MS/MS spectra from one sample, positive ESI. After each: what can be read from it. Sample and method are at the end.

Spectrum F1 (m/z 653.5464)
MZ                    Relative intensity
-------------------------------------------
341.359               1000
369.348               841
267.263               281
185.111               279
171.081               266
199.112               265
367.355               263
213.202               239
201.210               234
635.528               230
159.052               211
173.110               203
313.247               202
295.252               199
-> Composition C43H73O4+; not identified further. A better scan would help confirm this. Elutes at 3055 s.

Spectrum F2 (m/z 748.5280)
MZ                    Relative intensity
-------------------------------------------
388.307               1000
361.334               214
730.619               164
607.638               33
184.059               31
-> Best ion formula, uncertain: C43H75NO7P+. Elutes at 3174 s.

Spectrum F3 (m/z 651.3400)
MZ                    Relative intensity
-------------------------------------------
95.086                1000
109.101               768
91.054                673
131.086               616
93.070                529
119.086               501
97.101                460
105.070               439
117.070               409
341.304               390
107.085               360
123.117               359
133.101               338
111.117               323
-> Fragments with one fitting formula: 133.101 C10H13+, 131.086 C10H11+, 123.117 C9H15+, 119.086 C9H11+, 117.070 C9H9+, 111.117 C8H15+, 109.101 C8H13+, 107.085 C8H11+, 105.070 C8H9+, 97.101 C7H13+, 95.086 C7H11+, 93.070 C7H9+, 91.054 C7H7+. Commonly read as 91.054 (benzyl or tropylium), though other structures fit. Candidate ion formulas, none certain: C34H51O12+ (100% of fragment height). Elutes at 3061 s.

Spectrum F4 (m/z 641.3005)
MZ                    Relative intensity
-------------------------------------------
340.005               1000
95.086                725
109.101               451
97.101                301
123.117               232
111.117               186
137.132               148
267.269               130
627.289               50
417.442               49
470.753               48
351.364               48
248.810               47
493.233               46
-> Fragments with one fitting formula: 123.117 C9H15+, 111.117 C8H15+, 109.101 C8H13+, 97.101 C7H13+, 95.086 C7H11+. Elutes at 3133 s.

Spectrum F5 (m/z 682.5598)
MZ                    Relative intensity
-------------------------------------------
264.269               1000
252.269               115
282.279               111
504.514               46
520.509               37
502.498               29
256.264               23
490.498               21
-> Likely the lipid HexCer 34:1;O2 (C40H77NO8, [M+H-H2O]+). Estimated probability 0.81. Elutes at 3116 s.
Fragment ions: 252.269 = C17H34N+; 264.269 = C18H34N+; 282.279 = C18H36NO+; 504.514 = C34H66NO+

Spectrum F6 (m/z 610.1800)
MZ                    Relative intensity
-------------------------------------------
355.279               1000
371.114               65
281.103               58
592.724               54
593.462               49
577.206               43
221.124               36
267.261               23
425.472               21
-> Reads as siloxane background ion. A better scan would help confirm this. Estimated probability 0.93. Elutes at 3167 s.

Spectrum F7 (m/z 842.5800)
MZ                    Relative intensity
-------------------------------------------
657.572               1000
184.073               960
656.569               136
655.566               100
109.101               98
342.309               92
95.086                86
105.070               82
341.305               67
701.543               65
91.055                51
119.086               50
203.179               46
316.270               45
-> Fragments with one fitting formula: 109.101 C8H13+, 105.070 C8H9+, 95.086 C7H11+, 91.055 C7H7+. Elutes at 3147 s.

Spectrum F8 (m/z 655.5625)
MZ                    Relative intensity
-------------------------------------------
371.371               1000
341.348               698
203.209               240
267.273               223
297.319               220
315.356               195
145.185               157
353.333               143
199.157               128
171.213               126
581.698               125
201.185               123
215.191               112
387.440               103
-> Composition C43H75O4+; not identified further. A better scan would help confirm this. Elutes at 3122 s.

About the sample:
Species: Mus musculus; MERS coronavirus
MS platform: LTQ Orbitrap Velos
Material: lung
Treatment: icMERS-CoV MA1 infection, 5x10^6 pfu
Time: day 7
Strain: C57BL/6J-hDPP4
Dose: 5x10^6 pfu
Method: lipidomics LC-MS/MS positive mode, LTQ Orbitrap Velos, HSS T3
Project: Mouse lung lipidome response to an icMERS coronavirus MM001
